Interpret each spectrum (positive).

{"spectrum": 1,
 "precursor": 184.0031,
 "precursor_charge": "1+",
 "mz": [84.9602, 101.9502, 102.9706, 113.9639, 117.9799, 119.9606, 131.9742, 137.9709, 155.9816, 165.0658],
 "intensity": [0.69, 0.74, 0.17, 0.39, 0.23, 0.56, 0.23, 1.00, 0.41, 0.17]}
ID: Reads as inorganic or metal-containing ion. Retention time: 21 s.

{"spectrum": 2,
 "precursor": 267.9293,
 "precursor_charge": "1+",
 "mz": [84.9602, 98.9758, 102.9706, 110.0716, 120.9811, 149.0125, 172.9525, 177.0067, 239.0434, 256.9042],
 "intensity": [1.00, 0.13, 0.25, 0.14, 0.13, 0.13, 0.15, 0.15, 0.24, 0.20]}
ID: Reads as inorganic or metal-containing ion. Retention time: 22 s.

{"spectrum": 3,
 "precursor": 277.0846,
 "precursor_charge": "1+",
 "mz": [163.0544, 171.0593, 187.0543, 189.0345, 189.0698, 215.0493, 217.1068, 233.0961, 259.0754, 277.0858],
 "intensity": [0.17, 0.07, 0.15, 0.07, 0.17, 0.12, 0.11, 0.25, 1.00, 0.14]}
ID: Losses from the precursor: H2O to 259.0754, CO2 to 233.0961. Tentative formulas, best first: C10H17N2O5S+ (score 0.55, explains 75%); C18H13O3+ (score 0.45, explains 66%). If right, neutral C10H16N2O5S, [M+H]+. Assuming C10H17N2O5S+: fragments: 259.0754 C10H15N2O4S+, 233.0961 C9H17N2O3S+, 217.1068 C10H17O5+, 215.0493 C8H11N2O3S+, 189.0698 C7H13N2O2S+, 187.0543 C7H11N2O2S+, 171.0593 C7H11N2OS+, 163.0544 C5H11N2O2S+. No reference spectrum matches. Retention time: 147 s.

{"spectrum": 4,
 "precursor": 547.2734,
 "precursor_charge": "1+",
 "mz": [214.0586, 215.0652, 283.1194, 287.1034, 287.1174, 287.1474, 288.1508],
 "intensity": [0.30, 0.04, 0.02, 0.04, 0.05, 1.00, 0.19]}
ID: Tentative formulas, best first: C20H44N4O11P+ (score 0.18, explains 93%); C25H40N4NaO8+ (score 0.09, explains 93%). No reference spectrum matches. Retention time: 162 s.

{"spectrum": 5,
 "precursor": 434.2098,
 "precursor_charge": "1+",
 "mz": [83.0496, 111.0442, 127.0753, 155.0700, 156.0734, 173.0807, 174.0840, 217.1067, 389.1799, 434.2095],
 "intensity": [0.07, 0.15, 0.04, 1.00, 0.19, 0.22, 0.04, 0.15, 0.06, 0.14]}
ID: By mass alone: 111.0442 C6H7O2+, 83.0496 C5H7O+. Formula: undetermined. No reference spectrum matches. Retention time: 262 s.

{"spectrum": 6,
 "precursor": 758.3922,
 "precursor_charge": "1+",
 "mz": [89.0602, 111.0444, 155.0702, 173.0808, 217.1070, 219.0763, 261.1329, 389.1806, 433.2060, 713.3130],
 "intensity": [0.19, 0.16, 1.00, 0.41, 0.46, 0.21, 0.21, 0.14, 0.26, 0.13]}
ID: By mass alone: 111.0444 C6H7O2+, 89.0602 C4H9O2+. Formula: undetermined. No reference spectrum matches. Retention time: 277 s.

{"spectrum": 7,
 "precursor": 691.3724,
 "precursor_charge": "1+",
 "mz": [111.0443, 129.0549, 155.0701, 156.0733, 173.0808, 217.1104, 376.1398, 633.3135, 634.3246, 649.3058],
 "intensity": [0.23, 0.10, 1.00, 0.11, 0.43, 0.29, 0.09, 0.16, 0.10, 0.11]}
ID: By mass alone: 129.0549 C6H9O3+, 111.0443 C6H7O2+. Formula: undetermined. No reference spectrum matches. Retention time: 320 s.

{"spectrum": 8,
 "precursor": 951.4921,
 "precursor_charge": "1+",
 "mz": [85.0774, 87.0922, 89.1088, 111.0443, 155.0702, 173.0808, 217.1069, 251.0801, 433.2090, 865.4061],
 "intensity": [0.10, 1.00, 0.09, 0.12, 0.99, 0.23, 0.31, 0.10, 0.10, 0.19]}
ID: By mass alone: 111.0443 C6H7O2+, 87.0922 C4H11N2+. Formula: undetermined. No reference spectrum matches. Retention time: 334 s.

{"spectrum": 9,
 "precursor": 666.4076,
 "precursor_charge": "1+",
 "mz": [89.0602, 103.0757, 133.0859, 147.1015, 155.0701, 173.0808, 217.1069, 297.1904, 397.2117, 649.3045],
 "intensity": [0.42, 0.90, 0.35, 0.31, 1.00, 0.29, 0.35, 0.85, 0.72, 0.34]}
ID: By mass alone: 103.0757 C5H11O2+, 89.0602 C4H9O2+. Formula: undetermined. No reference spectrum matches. Retention time: 370 s.

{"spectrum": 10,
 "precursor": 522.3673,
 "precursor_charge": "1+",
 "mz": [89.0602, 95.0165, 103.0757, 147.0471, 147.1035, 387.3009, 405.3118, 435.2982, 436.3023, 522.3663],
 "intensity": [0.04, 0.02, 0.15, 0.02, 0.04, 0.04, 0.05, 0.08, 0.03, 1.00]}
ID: By mass alone: 103.0757 C5H11O2+, 89.0602 C4H9O2+. Formula: undetermined. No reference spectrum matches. Retention time: 489 s.

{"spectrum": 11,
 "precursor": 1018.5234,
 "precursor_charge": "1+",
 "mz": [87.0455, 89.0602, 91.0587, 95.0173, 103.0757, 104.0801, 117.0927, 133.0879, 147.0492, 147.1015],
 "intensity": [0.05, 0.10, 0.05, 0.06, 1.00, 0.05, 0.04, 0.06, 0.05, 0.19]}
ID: By mass alone: 147.1015 C7H15O3+, 103.0757 C5H11O2+, 89.0602 C4H9O2+. Formula: undetermined. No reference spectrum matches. Retention time: 640 s.

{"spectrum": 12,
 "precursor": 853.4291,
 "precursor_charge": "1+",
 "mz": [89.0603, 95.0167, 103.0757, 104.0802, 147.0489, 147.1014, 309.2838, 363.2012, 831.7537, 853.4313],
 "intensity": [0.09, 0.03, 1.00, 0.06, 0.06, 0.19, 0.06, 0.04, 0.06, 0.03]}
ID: By mass alone: 103.0757 C5H11O2+, 89.0603 C4H9O2+. Formula: undetermined. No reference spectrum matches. Retention time: 647 s.

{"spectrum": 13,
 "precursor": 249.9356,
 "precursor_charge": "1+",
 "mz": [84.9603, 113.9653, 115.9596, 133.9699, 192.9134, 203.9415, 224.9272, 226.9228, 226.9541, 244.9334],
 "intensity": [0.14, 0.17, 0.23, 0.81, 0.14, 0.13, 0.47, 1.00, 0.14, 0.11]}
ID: Reads as inorganic or metal-containing ion. Retention time: 683 s.

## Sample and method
Source: Homo sapiens
Mass spectrometer: Q Exactive
Study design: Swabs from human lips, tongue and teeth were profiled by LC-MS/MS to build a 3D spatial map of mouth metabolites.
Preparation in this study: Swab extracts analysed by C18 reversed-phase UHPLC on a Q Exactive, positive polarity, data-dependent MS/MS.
Method: C18 RP-UHPLC, Q Exactive, positive mode
Material: mouth swab
Title: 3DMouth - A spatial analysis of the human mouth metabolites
